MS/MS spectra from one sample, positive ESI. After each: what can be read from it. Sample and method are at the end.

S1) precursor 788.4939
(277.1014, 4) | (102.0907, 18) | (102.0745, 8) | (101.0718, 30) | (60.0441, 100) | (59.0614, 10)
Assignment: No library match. No confident formula. Small ions: 101.0718 C4H9N2O+, 60.0441 C2H6NO+, 59.0614 C2H7N2+. Observed at 5.9 min.

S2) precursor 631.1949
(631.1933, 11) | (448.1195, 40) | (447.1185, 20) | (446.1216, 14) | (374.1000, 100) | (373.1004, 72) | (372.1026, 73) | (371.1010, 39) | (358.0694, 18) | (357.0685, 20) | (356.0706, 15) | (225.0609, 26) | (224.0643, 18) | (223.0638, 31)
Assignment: Reads as siloxane background ion. This scan alone may not settle the call. Observed at 6.0 min.

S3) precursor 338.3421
(149.1323, 33) [C11H17+ (loss of C11H27NO)] | (135.1163, 30) [C10H15+] | (121.1011, 32) [C9H13+] | (114.0912, 29) [C6H12NO+] | (111.1164, 39) [C8H15+] | (100.0749, 36) [C5H10NO+] | (97.1005, 72) [C7H13+] | (95.0849, 41) [C7H11+] | (83.0848, 90) [C6H11+] | (81.0694, 38) [C6H9+] | (71.0853, 51) [C5H11+] | (69.0693, 100) [C5H9+] | (57.0693, 76) [C4H9+] | (55.0535, 34) [C4H7+]
Assignment: Likely formula C22H43NO ([M+H]+, ion C22H44NO+). Class: Fatty Acyls. Observed at 6.0 min.

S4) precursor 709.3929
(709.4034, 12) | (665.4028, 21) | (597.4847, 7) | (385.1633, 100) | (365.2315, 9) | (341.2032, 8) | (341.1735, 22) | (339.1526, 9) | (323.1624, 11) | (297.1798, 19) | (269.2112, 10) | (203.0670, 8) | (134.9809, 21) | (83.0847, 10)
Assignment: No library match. No confident formula. Precursor loses CO2 to 665.4028. Small ions: 83.0847 C6H11+. Observed at 5.8 min.

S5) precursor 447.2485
(447.2491, 100) [C20H41NaO7P+ precursor] | (444.9333, 2) | (429.2336, 4) [C20H39NaO6P+ (loss of H2O)] | (406.3266, 3) | (353.2684, 3) | (341.0173, 3) | (331.1474, 3) | (313.2727, 39) [C19H37O3+ (loss of CH4NaO4P)] | (209.0188, 19) [C4H11NaO6P+] | (186.2221, 23) | (176.9933, 7) | (134.9822, 40) [CH5NaO4P+] | (106.9528, 6) [CO4P+] | (85.1023, 6)
Assignment: [M+Na]+ of C20H41O7P; a weak lead is CCCCCCCCCCCCCCCC(=O)OCC(O)COP(=O)(O)OC or something close to it. Class: Glycerophospholipids. Observed at 5.4 min.
Candidates for C20H41O7P [M+Na]+, with the chance of each: CCCCCCCCCCCCCCCC(=O)OCC(O)COP(=O)(O)OC: 0.35; CCCCCCCCCCCCCCCC(=O)OC(CO)COP(=O)(O)OC (in silico): 0.04; none of these: 0.61

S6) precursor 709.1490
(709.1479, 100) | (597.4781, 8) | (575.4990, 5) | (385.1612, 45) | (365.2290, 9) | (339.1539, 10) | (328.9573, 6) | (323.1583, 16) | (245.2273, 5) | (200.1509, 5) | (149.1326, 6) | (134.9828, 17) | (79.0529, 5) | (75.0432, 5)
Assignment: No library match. No confident formula. Small ions: 149.1326 C11H17+, 75.0432 C3H7O2+. Observed at 5.6 min.

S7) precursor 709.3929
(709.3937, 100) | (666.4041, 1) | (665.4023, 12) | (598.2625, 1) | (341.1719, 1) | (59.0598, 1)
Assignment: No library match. No confident formula. Precursor loses CO2 to 665.4023. Small ions: 59.0598 C2H7N2+. Observed at 5.9 min.

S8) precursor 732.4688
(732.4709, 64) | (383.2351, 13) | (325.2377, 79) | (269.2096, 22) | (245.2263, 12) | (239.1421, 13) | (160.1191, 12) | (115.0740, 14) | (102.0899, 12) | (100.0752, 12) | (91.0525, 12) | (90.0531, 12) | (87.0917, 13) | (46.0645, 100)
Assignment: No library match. No confident formula. Small ions: 87.0917 C4H11N2+, 46.0645 C2H8N+. Observed at 5.9 min.

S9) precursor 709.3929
(709.3932, 100) [C39H58NaO10+ precursor] | (676.3504, 4) | (666.4044, 4) | (665.4039, 27) [C38H58NaO8+ (loss of CO2)] | (622.4165, 3) | (611.4723, 2) | (600.4371, 2) | (597.4770, 5) | (575.4987, 3) | (270.2786, 3) | (193.0858, 2) [C11H13O3+] | (180.1448, 3) | (140.0654, 3) | (134.9806, 4)
Assignment: Best ion formula, uncertain: C39H58NaO10+. Observed at 5.8 min.

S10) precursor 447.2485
(447.2550, 21) | (211.8951, 9) | (186.2384, 11) | (186.2211, 29) | (144.1151, 7) | (130.1579, 28) | (104.9993, 12) | (97.1015, 47) [C7H13+] | (95.1131, 10) | (95.0879, 55) | (85.1007, 100) [C6H13+] | (60.0444, 36) | (57.0700, 54) [C4H9+] | (43.0536, 30) [C3H7+]
Assignment: [M+Na]+ of C20H41O7P; a weak lead is CCCCCCCCCCCCCCCC(=O)OCC(O)COP(=O)(O)OC or something close to it. Class: Glycerophospholipids. This scan alone may not settle the call. Observed at 5.4 min.
Candidates for C20H41O7P [M+Na]+, with the chance of each: CCCCCCCCCCCCCCCC(=O)OCC(O)COP(=O)(O)OC: 0.58; CCCCCCCCCCCCCCCC(=O)OC(CO)COP(=O)(O)OC (in silico): 0.04; none of these: 0.38

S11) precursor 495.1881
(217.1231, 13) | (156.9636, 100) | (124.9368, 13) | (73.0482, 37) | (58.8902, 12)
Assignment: Best ion formula, uncertain: C21H38KNaO7P+. Another ion of the same compound would help confirm this. Some main peaks are unassigned, so the spectrum may be mixed. Observed at 5.5 min.

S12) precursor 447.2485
(447.2481, 100) [C20H41NaO7P+ precursor] | (445.2253, 2) | (429.2359, 5) [C20H39NaO6P+ (loss of H2O)] | (353.2725, 3) | (313.8254, 3) | (313.2742, 53) [C19H37O3+ (loss of CH4NaO4P)] | (186.2220, 8) | (177.0945, 6) | (135.0361, 3) | (134.9820, 34) [CH5NaO4P+] | (83.0853, 5) [C6H11+] | (60.0451, 5) | (59.0608, 4) | (57.0315, 5)
Assignment: [M+Na]+ of C20H41O7P; a weak lead is CCCCCCCCCCCCCCCC(=O)OCC(O)COP(=O)(O)OC or something close to it. Class: Glycerophospholipids. This scan alone may not settle the call. Observed at 5.5 min.
Candidates for C20H41O7P [M+Na]+, with the chance of each: CCCCCCCCCCCCCCCC(=O)OCC(O)COP(=O)(O)OC: 0.58; CCCCCCCCCCCCCCCC(=O)OC(CO)COP(=O)(O)OC (in silico): 0.04; none of these: 0.38

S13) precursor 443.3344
(443.3339, 100) [C23H48NaO6+ precursor] | (261.2174, 1) | (261.1317, 34) [C10H22NaO6+ (loss of C13H26)] | (217.1057, 6) | (129.9937, 6) | (73.0732, 1) | (73.0531, 3) | (73.0281, 19) [C3H5O2+]
Assignment: Best ion formula, uncertain: C23H48NaO6+. Observed at 5.6 min.
Candidates for C23H48O6 [M+Na]+, with the chance of each: 2-[2-[2-[2-(2-tridecoxyethoxy)ethoxy]ethoxy]ethoxy]ethanol, CCCCCCCCCCCCCOCCOCCOCCOCCOCCO: 0.12; none of these: 0.88

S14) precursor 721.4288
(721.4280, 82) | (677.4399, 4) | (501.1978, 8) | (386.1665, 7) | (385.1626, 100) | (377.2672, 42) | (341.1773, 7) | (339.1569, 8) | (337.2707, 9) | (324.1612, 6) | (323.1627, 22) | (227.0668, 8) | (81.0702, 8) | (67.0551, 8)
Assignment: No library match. No confident formula. Small ions: 81.0702 C6H9+, 67.0551 C5H7+. Observed at 5.8 min.

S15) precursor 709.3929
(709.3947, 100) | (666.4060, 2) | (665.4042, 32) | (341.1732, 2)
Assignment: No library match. Formula candidates: C39H58NaO10+, score 0.12. Precursor loses CO2 to 665.4042. Observed at 6.0 min.

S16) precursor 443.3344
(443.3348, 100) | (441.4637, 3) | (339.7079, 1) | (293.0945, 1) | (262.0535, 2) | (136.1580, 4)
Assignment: Best ion formula, uncertain: C23H48NaO6+. This scan alone may not settle the call. Observed at 5.8 min.

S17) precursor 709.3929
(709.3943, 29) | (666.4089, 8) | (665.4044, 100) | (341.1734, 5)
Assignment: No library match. Formula candidates: C41H57O10+, score 0.25. Precursor loses CO2 to 665.4044. Observed at 6.0 min.

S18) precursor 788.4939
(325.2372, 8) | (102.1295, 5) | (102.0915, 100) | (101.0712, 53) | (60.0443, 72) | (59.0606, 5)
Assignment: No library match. No confident formula. Small ions: 101.0712 C4H9N2O+, 60.0443 C2H6NO+, 59.0606 C2H7N2+. Observed at 5.9 min.

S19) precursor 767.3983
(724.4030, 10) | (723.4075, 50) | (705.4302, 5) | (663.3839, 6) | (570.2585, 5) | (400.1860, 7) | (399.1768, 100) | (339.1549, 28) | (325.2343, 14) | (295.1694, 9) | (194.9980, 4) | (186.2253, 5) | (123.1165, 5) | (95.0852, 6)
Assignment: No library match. No confident formula. Precursor loses CO2 to 723.4075. Small ions: 123.1165 C9H15+, 95.0852 C7H11+. Observed at 5.6 min.

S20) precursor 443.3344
(443.3314, 100) [C23H48NaO6+ precursor] | (261.8306, 4) | (261.1295, 32) [C10H22NaO6+ (loss of C13H26)] | (258.2542, 1) | (258.2190, 16) | (135.1695, 3) | (135.1167, 32) [C10H15+] | (112.9965, 14) | (79.0528, 21) | (58.0863, 6) | (58.0716, 32)
Assignment: Best ion formula, uncertain: C23H48NaO6+. This scan alone may not settle the call. Observed at 5.8 min.
Candidates for C23H48O6 [M+Na]+, with the chance of each: 2-[2-[2-[2-(2-tridecoxyethoxy)ethoxy]ethoxy]ethoxy]ethanol, CCCCCCCCCCCCCOCCOCCOCCOCCOCCO: 0.18; none of these: 0.82

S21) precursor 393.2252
(249.2119, 11) | (249.1452, 100) [C13H22NaO3+ (loss of C7H12O3)] | (88.9632, 9) | (81.0894, 15) | (81.0703, 84) [C6H9+] | (73.0374, 47) | (73.0280, 85) [C3H5O2+]
Assignment: Best ion formula, uncertain: C20H34NaO6+. This scan alone may not settle the call. Observed at 5.6 min.

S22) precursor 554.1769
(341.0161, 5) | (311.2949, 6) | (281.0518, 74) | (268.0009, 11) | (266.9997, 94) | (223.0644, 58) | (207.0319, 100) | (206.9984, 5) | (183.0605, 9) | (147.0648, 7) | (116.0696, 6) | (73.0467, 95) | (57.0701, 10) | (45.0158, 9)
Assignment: Reads as siloxane background ion. Observed at 5.4 min.

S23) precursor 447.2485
(313.2757, 34) | (209.0180, 18) [C4H11NaO6P+] | (207.0334, 13) | (187.2262, 17) | (123.1173, 35) [C9H15+] | (123.0795, 41) [C8H11O+] | (121.0647, 19) [C8H9O+] | (109.0644, 36) [C7H9O+] | (95.0875, 41) | (85.1003, 42) [C6H13+] | (71.0862, 69) [C5H11+] | (60.0446, 88) | (57.0703, 100) [C4H9+] | (55.0551, 31) [C4H7+]
Assignment: [M+Na]+ of C20H41O7P; a weak lead is CCCCCCCCCCCCCCCC(=O)OCC(O)COP(=O)(O)OC or something close to it. Class: Glycerophospholipids. This scan alone may not settle the call. Observed at 5.5 min.
Candidates for C20H41O7P [M+Na]+, with the chance of each: CCCCCCCCCCCCCCCC(=O)OCC(O)COP(=O)(O)OC: 0.58; CCCCCCCCCCCCCCCC(=O)OC(CO)COP(=O)(O)OC (in silico): 0.04; none of these: 0.38

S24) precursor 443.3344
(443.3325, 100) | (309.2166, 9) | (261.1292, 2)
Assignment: Best ion formula, uncertain: C23H48NaO6+. This scan alone may not settle the call. Observed at 5.9 min.

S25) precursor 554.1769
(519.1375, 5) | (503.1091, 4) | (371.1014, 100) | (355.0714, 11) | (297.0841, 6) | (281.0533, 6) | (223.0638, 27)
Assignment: Reads as siloxane background ion. Observed at 5.4 min.

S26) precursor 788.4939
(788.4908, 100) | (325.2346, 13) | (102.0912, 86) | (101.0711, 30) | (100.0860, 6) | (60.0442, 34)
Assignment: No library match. No confident formula. Small ions: 101.0711 C4H9N2O+, 100.0860 C4H10N3+, 60.0442 C2H6NO+. Observed at 5.9 min.

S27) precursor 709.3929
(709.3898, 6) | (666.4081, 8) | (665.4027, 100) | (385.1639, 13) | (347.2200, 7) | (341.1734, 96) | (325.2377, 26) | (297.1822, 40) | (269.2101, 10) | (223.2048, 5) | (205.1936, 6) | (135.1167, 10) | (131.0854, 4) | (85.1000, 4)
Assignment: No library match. Formula candidates: C41H57O10+, score 0.33. Precursor loses CO2 to 665.4027. Small ions: 135.1167 C10H15+. Observed at 6.0 min.

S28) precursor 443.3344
(443.3346, 100) [C23H48NaO6+ precursor] | (322.9916, 7) | (311.1901, 10) | (165.0924, 14) | (69.0702, 57) [C5H9+]
Assignment: Best ion formula, uncertain: C23H48NaO6+. This scan alone may not settle the call. Observed at 5.4 min.
Candidates for C23H48O6 [M+Na]+, with the chance of each: 2-[2-[2-[2-(2-tridecoxyethoxy)ethoxy]ethoxy]ethoxy]ethanol, CCCCCCCCCCCCCOCCOCCOCCOCCOCCO: 0.18; CC(C)CCCCCCCCCCOCCOCCOCCOCCOCCO: 0.03; none of these: 0.79

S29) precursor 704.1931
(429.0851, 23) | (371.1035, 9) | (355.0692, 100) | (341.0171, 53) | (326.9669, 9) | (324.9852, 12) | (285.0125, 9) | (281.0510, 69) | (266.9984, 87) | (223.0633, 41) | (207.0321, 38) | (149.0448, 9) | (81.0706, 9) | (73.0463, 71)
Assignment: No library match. No confident formula. Small ions: 81.0706 C6H9+. Observed at 5.6 min.

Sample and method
Species: Thapsia garganica
Preparation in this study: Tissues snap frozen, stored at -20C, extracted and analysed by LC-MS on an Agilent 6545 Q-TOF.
Project: Thapsia Chemical Defense
Keywords: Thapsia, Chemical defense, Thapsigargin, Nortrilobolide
